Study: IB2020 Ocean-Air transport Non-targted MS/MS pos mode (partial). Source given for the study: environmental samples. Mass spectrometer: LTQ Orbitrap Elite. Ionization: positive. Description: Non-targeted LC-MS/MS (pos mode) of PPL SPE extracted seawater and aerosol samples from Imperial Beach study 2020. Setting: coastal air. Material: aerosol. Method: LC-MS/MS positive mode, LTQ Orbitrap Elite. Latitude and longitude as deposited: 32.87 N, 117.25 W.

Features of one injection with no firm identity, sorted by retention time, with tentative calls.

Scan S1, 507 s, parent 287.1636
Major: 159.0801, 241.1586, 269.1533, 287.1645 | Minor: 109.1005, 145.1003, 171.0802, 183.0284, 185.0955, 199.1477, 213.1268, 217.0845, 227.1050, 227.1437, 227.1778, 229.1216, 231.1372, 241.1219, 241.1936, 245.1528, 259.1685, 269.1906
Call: Composition C18H23O3+; not identified further. Likely class: Prenol lipids. This scan alone may not settle the call. Estimated probability 0.98.
Peak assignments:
  287.1645 precursor
  269.1533 C18H21O2+ loss of H2O
  259.1685 C17H23O2+ loss of CO
  245.1528 C16H21O2+ loss of C2H2O
  241.1586 C17H21O+ loss of CH2O2
  241.1219 C16H17O2+ loss of C2H6O
  231.1372 C15H19O2+ loss of C3H4O
  229.1216 C15H17O2+ loss of C3H6O
  217.0845 C13H13O3+ loss of C5H10
  213.1268 C15H17O+ loss of C3H6O2
  199.1477 C15H19+ loss of C3H4O3
  185.0955 C13H13O+ loss of C5H10O2
  171.0802 C12H11O+ loss of C6H12O2
  159.0801 C11H11O+ loss of C7H12O2
  145.1003 C11H13+ loss of C7H10O3
  109.1005 C8H13+ loss of C10H10O3

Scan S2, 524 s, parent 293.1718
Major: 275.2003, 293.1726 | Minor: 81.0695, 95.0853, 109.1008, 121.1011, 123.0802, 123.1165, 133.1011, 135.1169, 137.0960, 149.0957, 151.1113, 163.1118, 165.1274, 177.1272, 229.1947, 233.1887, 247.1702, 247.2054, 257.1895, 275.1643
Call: Best ion formula, uncertain: C15H26NaO4+. The call may need more than this one scan. Estimated probability 0.67.
Peak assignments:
  293.1726 precursor
  177.1272 C12H17O+ loss of C3H9NaO3
  165.1274 C11H17O+ loss of C4H9NaO3
  163.1118 C11H15O+ loss of C4H11NaO3
  151.1113 C10H15O+ loss of C5H11NaO3
  149.0957 C10H13O+ loss of C5H13NaO3
  137.0960 C9H13O+ loss of C6H13NaO3
  135.1169 C10H15+ loss of C5H11NaO4
  133.1011 C10H13+ loss of C5H13NaO4
  123.1165 C9H15+ loss of C6H11NaO4
  123.0802 C8H11O+ loss of C7H15NaO3
  121.1011 C9H13+ loss of C6H13NaO4
  109.1008 C8H13+ loss of C7H13NaO4
  95.0853 C7H11+ loss of C8H15NaO4
  81.0695 C6H9+

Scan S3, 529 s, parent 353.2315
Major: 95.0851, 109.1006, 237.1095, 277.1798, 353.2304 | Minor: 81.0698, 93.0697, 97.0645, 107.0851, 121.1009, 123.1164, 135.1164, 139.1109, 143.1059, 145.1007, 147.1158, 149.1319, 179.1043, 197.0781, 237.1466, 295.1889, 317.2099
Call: Best ion formula, uncertain: C20H33O5+. Estimated probability 0.89.
Peak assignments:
  353.2304 precursor
  317.2099 C20H29O3+ loss of 2 H2O
  295.1889 C17H27O4+ loss of C3H6O
  277.1798 C17H25O3+ loss of C3H8O2
  149.1319 C11H17+
  147.1158 C11H15+
  145.1007 C11H13+
  143.1059 C8H15O2+
  139.1109 C9H15O+
  135.1164 C10H15+
  123.1164 C9H15+
  121.1009 C9H13+
  109.1006 C8H13+
  107.0851 C8H11+
  97.0645 C6H9O+
  95.0851 C7H11+
  93.0697 C7H9+
  81.0698 C6H9+

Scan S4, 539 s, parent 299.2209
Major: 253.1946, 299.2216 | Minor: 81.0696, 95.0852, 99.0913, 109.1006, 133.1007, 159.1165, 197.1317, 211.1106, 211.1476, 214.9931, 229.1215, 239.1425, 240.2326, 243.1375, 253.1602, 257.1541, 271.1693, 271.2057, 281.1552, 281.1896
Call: Low-mass fragments fit 109.1006 C8H13+, 99.0913 C5H11N2+, 95.0852 C7H11+, 81.0696 C6H9+. Formula: undetermined. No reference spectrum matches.

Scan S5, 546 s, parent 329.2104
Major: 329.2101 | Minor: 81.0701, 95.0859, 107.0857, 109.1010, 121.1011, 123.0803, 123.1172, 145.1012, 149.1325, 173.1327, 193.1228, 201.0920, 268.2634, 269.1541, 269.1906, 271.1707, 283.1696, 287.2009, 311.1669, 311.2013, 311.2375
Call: Composition C21H29O3+; not identified further. Estimated probability 0.97.
Peak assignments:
  329.2101 precursor
  287.2009 C19H27O2+ loss of C2H2O
  283.1696 C19H23O2+ loss of C2H6O
  193.1228 C12H17O2+ loss of C9H12O
  173.1327 C13H17+ loss of C8H12O3
  149.1325 C11H17+ loss of C10H12O3
  145.1012 C11H13+ loss of C10H16O3
  123.1172 C9H15+
  123.0803 C8H11O+
  121.1011 C9H13+
  109.1010 C8H13+
  107.0857 C8H11+
  95.0859 C7H11+
  81.0701 C6H9+
Structure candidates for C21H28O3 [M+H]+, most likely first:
  CC(=O)C1=CCC2C3CCC4CC(=O)CCC4(C)C3C(=O)CC12C, p=0.14
  6-Ketoprogesterone, CC(=O)C1CCC2C3CC(=O)C4=CC(=O)CCC4(C)C3CCC12C, p=0.04
  not listed, p=0.82

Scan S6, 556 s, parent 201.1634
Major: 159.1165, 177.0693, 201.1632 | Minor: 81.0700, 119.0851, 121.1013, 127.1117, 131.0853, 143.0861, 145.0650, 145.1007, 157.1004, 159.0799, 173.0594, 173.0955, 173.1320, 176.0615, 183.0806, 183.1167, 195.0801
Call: Composition C15H21+; not identified further.

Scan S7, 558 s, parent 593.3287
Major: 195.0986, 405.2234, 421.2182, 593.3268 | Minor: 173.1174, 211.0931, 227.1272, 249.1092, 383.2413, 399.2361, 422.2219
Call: Best ion formula, uncertain: C30H50NaO10+.
Peak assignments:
  593.3268 precursor
  421.2182 C21H34NaO7+ loss of C9H16O3
  405.2234 C21H34NaO6+ loss of C9H16O4
  399.2361 C21H35O7+ loss of C9H15NaO3
  383.2413 C21H35O6+
  249.1092 C12H18NaO4+
  227.1272 C12H19O4+
  211.0931 C9H16NaO4+
  195.0986 C9H16NaO3+
  173.1174 C9H17O3+

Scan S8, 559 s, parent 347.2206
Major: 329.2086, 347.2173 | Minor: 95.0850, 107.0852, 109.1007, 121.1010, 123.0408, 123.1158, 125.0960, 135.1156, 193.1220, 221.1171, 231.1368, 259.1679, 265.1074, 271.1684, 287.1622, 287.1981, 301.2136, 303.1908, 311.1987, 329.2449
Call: Composition C21H31O4+; not identified further.

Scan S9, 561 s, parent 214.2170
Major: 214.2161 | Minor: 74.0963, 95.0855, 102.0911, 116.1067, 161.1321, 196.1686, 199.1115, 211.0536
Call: Composition C13H28NO+; not identified further. This scan alone may not settle the call.

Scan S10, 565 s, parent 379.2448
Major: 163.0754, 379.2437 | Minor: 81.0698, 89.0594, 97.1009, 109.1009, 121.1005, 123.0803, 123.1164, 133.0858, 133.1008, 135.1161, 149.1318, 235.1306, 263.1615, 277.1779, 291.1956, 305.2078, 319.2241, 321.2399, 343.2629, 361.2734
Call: Best ion formula, uncertain: C20H36NaO5+. Estimated probability 0.59.
Peak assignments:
  379.2437 precursor
  321.2399 C18H34NaO3+ loss of C2H2O2
  319.2241 C18H32NaO3+ loss of C2H4O2
  305.2078 C17H30NaO3+ loss of C3H6O2
  291.1956 C18H27O3+ loss of C2H9NaO2
  263.1615 C14H24NaO3+ loss of C6H12O2
  235.1306 C12H20NaO3+ loss of C8H16O2
  163.0754 C10H11O2+
  149.1318 C11H17+
  135.1161 C10H15+
  133.1008 C10H13+
  123.1164 C9H15+
  123.0803 C8H11O+
  121.1005 C9H13+
  109.1009 C8H13+
  97.1009 C7H13+
  81.0698 C6H9+

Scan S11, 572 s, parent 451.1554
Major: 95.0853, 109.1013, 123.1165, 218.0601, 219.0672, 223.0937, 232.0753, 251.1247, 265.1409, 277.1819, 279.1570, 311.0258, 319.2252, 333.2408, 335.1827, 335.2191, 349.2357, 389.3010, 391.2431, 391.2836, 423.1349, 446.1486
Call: Low-mass fragments fit 123.1165 C9H15+, 109.1013 C8H13+, 95.0853 C7H11+. Formula: undetermined. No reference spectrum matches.

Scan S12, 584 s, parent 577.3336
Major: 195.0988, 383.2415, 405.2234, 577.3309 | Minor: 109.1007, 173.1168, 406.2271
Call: Best ion formula, uncertain: C30H50NaO9+.
Peak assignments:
  577.3309 precursor
  405.2234 C21H34NaO6+ loss of C9H16O3
  383.2415 C21H35O6+ loss of C9H15NaO3
  195.0988 C9H16NaO3+
  173.1168 C9H17O3+
  109.1007 C8H13+

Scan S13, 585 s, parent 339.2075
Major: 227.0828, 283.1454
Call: Neutral losses: C4H8 to 283.1454. Formula candidates: C19H32O3P+ (89% of fragment height). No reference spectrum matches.

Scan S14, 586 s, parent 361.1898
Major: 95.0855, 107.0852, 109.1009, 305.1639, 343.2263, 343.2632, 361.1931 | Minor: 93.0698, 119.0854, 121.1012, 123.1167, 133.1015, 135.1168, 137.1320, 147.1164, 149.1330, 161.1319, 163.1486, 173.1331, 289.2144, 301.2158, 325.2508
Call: Low-mass fragments fit 161.1319 C12H17+, 147.1164 C11H15+, 137.1320 C10H17+, 135.1168 C10H15+, 123.1167 C9H15+, 121.1012 C9H13+, 119.0854 C9H11+, 109.1009 C8H13+, 107.0852 C8H11+, 95.0855 C7H11+, 93.0698 C7H9+. Formula: undetermined. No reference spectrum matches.

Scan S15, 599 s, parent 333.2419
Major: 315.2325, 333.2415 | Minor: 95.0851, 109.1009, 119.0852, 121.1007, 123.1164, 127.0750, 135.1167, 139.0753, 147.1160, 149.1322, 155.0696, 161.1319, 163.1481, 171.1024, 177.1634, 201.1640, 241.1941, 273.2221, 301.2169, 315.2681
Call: Composition C21H33O3+; not identified further. Estimated probability 1.00.
Peak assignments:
  333.2415 precursor
  241.1941 C18H25+ loss of C3H8O3
  201.1640 C15H21+ loss of C6H12O3
  177.1634 C13H21+ loss of C8H12O3
  163.1481 C12H19+ loss of C9H14O3
  161.1319 C12H17+ loss of C9H16O3
  155.0696 C8H11O3+ loss of C13H22
  149.1322 C11H17+ loss of C10H16O3
  147.1160 C11H15+ loss of C10H18O3
  139.0753 C8H11O2+ loss of C13H22O
  135.1167 C10H15+ loss of C11H18O3
  127.0750 C7H11O2+
  123.1164 C9H15+
  121.1007 C9H13+
  119.0852 C9H11+
  109.1009 C8H13+
  95.0851 C7H11+

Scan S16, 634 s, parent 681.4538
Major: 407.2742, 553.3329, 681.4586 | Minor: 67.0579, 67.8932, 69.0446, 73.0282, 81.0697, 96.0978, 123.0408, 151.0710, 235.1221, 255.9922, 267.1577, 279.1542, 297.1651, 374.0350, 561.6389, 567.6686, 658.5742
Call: Low-mass fragments fit 81.0697 C6H9+, 73.0282 C3H5O2+, 69.0446 C3H5N2+. Formula candidates: C34H61N6O8+ (72% of fragment height). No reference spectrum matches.

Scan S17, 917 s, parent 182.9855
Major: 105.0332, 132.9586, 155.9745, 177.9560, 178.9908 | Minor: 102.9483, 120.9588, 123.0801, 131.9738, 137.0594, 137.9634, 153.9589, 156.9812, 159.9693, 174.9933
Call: Reads as inorganic or metal-containing ion. Estimated probability 0.80.
